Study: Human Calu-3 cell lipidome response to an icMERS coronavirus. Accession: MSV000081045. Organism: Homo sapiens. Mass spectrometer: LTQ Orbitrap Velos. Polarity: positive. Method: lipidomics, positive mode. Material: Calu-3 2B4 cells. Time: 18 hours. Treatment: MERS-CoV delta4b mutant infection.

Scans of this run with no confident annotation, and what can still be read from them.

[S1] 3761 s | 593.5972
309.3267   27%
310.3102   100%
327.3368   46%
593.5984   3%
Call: Fragment formulas: 327.3368 C20H43N2O+, 310.3102 C20H40NO+, 309.3267 C20H41N2+. Likely CCCCCCCCCCCCCCCCCC(=O)NCCNC(=O)CCCCCCCCCCCCCCCCC or a close isomer (C38H76N2O2, [M+H]+). Class: Fatty Acyls.
Chance of each structure for C38H76N2O2 [M+H]+: CCCCCCCCCCCCCCCCCC(=O)NCCNC(=O)CCCCCCCCCCCCCCCCC: 0.75; something else: 0.25

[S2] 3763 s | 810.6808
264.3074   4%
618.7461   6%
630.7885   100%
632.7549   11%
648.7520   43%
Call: Composition C48H92NO8+; not identified further. This scan alone may not settle the call. Some main peaks are unassigned, so the spectrum may be mixed.

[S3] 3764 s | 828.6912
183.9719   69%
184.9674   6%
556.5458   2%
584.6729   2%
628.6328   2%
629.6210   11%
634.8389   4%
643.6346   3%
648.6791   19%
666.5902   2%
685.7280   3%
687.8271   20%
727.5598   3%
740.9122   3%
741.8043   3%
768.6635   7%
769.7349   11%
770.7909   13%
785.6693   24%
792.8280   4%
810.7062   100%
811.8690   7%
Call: Tentative composition C48H94NO9+. This scan alone may not settle the call.

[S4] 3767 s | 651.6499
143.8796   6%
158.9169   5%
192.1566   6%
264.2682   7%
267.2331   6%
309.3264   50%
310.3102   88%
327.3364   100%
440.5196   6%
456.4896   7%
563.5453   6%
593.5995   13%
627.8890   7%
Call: Reads as inorganic or metal-containing ion. This scan alone may not settle the call.

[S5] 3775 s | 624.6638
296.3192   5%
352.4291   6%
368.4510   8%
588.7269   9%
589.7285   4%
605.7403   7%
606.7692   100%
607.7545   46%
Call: Reads as inorganic or metal-containing ion.

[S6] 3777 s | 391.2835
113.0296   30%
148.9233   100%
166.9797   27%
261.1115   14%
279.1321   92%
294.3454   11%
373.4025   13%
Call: Tentative composition C24H39O4+. This scan alone may not settle the call. Some main peaks are unassigned, so the spectrum may be mixed.

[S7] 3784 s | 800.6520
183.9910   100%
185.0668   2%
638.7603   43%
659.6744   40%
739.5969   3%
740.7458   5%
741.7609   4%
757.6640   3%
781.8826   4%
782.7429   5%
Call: Tentative composition C46H91NO7P+. This scan alone may not settle the call.

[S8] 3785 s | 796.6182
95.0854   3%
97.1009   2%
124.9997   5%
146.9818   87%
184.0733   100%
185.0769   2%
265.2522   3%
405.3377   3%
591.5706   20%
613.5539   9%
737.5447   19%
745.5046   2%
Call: Mass differences fit C3H9N to 737.5447. Fragments: 737.5447 C41H79NaO7P+, 146.9818 C2H5NaO4P+. Tentative composition C44H88NNaO7P+. Class: Glycerophospholipids.

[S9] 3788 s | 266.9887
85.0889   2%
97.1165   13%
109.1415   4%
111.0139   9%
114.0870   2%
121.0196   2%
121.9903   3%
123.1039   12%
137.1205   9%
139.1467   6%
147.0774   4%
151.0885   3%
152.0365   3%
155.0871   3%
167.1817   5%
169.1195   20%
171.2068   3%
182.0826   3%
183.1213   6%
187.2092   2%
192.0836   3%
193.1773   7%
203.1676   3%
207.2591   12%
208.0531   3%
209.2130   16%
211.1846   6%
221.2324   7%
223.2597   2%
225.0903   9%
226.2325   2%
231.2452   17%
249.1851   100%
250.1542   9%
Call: Reads as inorganic or metal-containing ion. This scan alone may not settle the call.

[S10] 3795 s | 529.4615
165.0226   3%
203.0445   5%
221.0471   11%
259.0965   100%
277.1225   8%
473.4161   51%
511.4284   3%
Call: Composition C35H61O3+; not identified further. This scan alone may not settle the call. Some main peaks are unassigned, so the spectrum may be mixed.

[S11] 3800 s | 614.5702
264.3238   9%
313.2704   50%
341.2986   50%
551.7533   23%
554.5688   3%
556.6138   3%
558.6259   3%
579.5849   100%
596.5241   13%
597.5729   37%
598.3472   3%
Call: Tentative composition C37H76NO5+. Some main peaks are unassigned, so the spectrum may be mixed.

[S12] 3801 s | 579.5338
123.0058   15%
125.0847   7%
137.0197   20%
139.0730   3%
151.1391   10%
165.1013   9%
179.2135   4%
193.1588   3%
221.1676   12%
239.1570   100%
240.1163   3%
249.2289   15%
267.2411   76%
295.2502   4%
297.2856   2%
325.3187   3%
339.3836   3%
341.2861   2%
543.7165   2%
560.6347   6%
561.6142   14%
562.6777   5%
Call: Tentative composition C37H71O4+. This scan alone may not settle the call.

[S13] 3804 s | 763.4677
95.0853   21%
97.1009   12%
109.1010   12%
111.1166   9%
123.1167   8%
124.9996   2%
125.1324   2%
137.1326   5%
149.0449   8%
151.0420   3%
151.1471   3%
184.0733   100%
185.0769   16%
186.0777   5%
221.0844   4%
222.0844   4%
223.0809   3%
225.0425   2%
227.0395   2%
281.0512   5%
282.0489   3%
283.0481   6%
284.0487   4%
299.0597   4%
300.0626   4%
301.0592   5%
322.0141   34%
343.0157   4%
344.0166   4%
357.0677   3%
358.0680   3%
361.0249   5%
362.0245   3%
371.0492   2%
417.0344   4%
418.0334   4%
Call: Small ions: 123.1167 C9H15+, 111.1166 C8H15+, 109.1010 C8H13+, 97.1009 C7H13+, 95.0853 C7H11+.

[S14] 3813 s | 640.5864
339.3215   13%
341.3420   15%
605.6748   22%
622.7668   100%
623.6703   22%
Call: Tentative composition C39H78NO5+. Some main peaks are unassigned, so the spectrum may be mixed.

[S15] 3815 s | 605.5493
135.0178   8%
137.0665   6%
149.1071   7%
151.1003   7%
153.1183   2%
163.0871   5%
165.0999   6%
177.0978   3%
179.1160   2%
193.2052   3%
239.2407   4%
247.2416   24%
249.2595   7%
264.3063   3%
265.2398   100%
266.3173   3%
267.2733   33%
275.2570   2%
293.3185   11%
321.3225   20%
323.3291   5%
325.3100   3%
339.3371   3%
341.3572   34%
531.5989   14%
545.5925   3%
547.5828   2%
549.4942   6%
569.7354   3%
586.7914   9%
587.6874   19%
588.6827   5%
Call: Tentative composition C39H73O4+.

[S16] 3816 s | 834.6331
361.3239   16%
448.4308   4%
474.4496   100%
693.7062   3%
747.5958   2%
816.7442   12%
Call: Composition C49H89NO7P+; not identified further. Class: Glycerophospholipids. This scan alone may not settle the call.
